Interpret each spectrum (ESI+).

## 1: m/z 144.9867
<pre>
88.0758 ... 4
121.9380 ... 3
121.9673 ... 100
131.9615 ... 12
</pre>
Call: Reads as inorganic or metal-containing ion. Confidence 0.80. Elutes at 9.9 min.

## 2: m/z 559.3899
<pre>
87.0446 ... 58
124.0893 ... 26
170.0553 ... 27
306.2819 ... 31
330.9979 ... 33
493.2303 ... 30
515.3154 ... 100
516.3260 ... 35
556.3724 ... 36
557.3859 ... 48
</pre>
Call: Fragments with one fitting formula: 170.0553 C6H8N3O3+, 87.0446 C4H7O2+. No formula scored well. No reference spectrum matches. Elutes at 9.9 min.

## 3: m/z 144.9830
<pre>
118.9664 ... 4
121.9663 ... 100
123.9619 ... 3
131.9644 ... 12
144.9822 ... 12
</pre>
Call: Best ion formula, uncertain: C5H2N2NaS+. A better scan would help confirm this. Much of the strong signal is not assigned to this ion. Elutes at 9.9 min.

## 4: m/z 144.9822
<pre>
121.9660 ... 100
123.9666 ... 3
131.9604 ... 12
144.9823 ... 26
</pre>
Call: Reads as inorganic or metal-containing ion. Confidence 0.80. Elutes at 9.9 min.

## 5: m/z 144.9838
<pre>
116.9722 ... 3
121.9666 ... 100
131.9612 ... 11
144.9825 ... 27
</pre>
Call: Best ion formula, uncertain: C5H2N2NaS+. A better scan would help confirm this. Much of the strong signal is not assigned to this ion. Elutes at 10.0 min.

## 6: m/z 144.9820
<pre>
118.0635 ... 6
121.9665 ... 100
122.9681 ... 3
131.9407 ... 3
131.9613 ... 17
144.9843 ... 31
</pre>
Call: Reads as inorganic or metal-containing ion. Confidence 0.80. Elutes at 9.9 min.

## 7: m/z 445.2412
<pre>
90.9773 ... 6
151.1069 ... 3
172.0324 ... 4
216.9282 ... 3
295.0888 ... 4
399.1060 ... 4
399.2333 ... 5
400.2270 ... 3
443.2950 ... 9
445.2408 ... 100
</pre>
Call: Neutral losses: CH2O2 to 399.2333. Fragments with one fitting formula: 151.1069 C5H15N2O3+. No formula scored well. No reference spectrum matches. Elutes at 10.1 min.

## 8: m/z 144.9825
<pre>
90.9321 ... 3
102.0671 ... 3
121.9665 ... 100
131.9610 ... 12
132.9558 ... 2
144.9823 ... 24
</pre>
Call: Best ion formula, uncertain: C5H2N2NaS+. Much of the strong signal is not assigned to this ion. Elutes at 10.0 min.

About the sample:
Species: Homo sapiens
MS platform: maXis impact HD
Study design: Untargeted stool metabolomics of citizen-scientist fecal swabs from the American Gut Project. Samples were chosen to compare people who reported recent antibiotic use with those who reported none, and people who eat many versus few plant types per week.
Extract: 90% ethanol-water
Material: stool (fecal swab)
Method: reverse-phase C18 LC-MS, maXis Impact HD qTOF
Dataset: American Gut Phase 1 - Metabolomics
Accession: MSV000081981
